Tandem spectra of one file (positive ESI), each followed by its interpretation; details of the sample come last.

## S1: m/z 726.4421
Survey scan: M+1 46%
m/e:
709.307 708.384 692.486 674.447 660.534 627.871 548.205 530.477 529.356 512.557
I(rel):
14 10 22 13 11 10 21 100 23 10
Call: Ion formula probably C38H64NO12+. Much of the strong signal is not assigned to this ion. Elutes at 90.7 min. CE 35.

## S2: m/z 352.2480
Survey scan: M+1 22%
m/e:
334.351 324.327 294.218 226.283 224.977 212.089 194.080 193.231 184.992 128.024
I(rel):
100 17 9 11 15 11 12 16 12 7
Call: Ion formula probably C20H34NO4+. Much of the strong signal is not assigned to this ion. Elutes at 90.7 min. CE 35.

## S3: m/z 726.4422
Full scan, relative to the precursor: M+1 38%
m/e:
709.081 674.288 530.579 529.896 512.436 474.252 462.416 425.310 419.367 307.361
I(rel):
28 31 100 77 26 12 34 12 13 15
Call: Ion formula probably C38H64NO12+. This ion alone may not settle the call. Much of the strong signal is not assigned to this ion. Elutes at 90.7 min. CE 35.

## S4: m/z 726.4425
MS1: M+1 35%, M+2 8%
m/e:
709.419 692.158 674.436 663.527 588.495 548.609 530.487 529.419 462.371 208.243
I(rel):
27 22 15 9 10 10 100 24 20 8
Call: Losses from the precursor: NH3 to 709.419. Ion formula probably C38H64NO12+. This ion alone may not settle the call. Much of the strong signal is not assigned to this ion. Elutes at 90.7 min. CE 35.

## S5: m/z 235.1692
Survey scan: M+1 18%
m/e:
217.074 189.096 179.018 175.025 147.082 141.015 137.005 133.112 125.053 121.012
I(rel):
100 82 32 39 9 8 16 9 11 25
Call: Ion formula probably C15H23O2+. This scan alone may not settle the call. Much of the strong signal is not assigned to this ion. Elutes at 90.8 min. CE 35.

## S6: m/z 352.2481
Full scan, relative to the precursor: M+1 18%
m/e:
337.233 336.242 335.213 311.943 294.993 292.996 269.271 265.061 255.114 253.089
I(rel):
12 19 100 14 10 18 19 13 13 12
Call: Ion formula probably C20H34NO4+. Much of the strong signal is not assigned to this ion. Elutes at 90.8 min. CE 35.

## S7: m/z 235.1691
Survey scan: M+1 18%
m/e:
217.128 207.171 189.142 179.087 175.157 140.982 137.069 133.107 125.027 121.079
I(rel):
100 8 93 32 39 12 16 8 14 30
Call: Ion formula probably C15H23O2+. This scan alone may not settle the call. Much of the strong signal is not assigned to this ion. Elutes at 90.8 min. CE 35.

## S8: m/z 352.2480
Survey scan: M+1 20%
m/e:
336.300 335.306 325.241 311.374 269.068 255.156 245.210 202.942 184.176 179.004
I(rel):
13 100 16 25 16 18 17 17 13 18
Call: Ion formula probably C20H34NO4+. Much of the strong signal is not assigned to this ion. Elutes at 90.8 min. CE 35.

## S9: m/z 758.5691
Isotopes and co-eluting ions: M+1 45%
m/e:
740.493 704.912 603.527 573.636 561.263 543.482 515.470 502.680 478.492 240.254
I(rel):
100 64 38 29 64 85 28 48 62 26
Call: Ion formula probably C42H81NO8P+. Much of the strong signal is not assigned to this ion. Elutes at 90.8 min. CE 35.

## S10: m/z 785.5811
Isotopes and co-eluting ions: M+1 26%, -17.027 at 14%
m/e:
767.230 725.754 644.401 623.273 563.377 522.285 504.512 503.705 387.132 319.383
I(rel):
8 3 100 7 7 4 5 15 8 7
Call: Ion formula probably C43H82N2O8P+. Much of the strong signal is not assigned to this ion. Elutes at 91.0 min. CE 35.

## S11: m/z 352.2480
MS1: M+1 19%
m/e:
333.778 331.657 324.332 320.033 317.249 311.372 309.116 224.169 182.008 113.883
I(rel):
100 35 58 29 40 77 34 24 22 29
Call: Ion formula probably C20H34NO4+. Much of the strong signal is not assigned to this ion. Elutes at 91.1 min. CE 35.

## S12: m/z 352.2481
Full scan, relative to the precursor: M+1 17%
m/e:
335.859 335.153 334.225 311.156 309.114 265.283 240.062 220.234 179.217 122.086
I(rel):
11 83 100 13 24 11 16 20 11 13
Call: Ion formula probably C20H34NO4+. Much of the strong signal is not assigned to this ion. Elutes at 91.1 min. CE 35.

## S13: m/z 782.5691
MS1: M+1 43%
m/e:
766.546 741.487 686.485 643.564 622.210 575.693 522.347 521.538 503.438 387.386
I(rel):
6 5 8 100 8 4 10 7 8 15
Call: A weak lead: PC 36:4, C44H80NO8P, [M+H]+. This scan alone may not settle the call. Confidence 0.69. Elutes at 91.2 min. CE 35.

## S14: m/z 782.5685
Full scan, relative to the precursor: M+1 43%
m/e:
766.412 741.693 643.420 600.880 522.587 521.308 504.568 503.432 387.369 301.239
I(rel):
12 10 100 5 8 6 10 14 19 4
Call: A weak lead: PC 36:4, C44H80NO8P, [M+H]+. Confidence 0.57. Elutes at 91.3 min. CE 35.

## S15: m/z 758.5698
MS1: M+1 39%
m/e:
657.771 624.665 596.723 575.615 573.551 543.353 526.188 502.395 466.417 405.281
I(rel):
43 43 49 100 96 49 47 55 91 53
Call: A weak lead: PC 34:2, C42H80NO8P, [M+H]+. Much of the strong signal is not assigned to this ion. Elutes at 91.3 min. CE 35.

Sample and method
Listed for the study as a whole: Petroselinum crispum, blank sample
Acquired on: LTQ-FT (Thermo Fisher Scientific)
Sample metadata: tissue: shoot; organism: Petroselinum crispum; treatment: greenhouse grown, 34S labeled; cultivar: Paramount
Data set: LC-MS analysis of parsley
